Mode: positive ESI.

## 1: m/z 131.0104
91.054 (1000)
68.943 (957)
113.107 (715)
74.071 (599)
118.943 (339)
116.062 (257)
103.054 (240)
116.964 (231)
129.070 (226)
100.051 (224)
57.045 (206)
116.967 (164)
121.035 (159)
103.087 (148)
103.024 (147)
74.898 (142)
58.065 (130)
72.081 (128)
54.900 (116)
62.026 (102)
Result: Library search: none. Formula: undetermined. Observed at 2.5 min.

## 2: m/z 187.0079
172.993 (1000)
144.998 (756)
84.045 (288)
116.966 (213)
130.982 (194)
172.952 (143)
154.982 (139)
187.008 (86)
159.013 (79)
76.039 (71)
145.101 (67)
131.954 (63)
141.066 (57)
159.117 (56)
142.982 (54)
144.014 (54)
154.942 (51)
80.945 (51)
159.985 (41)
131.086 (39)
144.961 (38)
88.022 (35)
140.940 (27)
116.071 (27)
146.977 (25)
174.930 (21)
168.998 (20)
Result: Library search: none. Formula: undetermined. Mass differences fit CH4O to 154.982, C2H2O to 144.998. Observed at 2.5 min.

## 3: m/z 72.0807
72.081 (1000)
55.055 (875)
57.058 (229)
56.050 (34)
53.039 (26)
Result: The ion is C4H10N+. Observed at 2.5 min.

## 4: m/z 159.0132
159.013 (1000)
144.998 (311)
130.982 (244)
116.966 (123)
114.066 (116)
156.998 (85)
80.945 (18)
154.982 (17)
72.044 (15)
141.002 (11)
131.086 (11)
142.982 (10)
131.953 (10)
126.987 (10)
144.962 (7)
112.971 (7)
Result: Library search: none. Formula: undetermined. Mass differences fit C2H4 to 130.982, C3H6 to 116.966. Observed at 2.5 min.

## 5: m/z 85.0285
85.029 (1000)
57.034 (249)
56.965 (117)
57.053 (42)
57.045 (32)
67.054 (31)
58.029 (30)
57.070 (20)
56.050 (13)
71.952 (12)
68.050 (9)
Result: Ion formula probably C4H5O2+. This scan alone may not settle the call. Observed at 2.5 min.

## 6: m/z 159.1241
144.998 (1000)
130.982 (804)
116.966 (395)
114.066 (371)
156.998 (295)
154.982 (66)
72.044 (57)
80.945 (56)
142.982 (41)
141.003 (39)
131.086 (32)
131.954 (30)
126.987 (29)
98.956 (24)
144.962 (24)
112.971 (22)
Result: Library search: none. Formula: undetermined. Mass differences fit C2H7N to 114.066. Small ions: 114.066 C4H8N3O+, 72.044 C3H6NO+. Observed at 2.5 min.

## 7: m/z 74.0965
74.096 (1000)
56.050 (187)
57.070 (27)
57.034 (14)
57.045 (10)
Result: Ion formula probably C4H12N+. Observed at 2.5 min.

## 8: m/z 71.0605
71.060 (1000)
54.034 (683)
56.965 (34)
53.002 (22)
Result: [M+H]+ of C3H6N2; a weak lead is Aminopropionitrile, N#CCCN or something close to it. Observed at 2.5 min.
Chance of each structure for C3H6N2 [M+H]+: Aminopropionitrile, N#CCCN, p=0.47; none of these, p=0.53

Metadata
MS platform: Q Exactive HF
Preparation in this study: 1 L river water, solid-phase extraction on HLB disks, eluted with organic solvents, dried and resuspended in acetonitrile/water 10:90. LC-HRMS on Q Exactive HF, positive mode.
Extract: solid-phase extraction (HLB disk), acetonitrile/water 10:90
Method: LC-HRMS Q Exactive HF, positive mode
Setting: river, Luxembourg monitoring
Material: river surface water
Data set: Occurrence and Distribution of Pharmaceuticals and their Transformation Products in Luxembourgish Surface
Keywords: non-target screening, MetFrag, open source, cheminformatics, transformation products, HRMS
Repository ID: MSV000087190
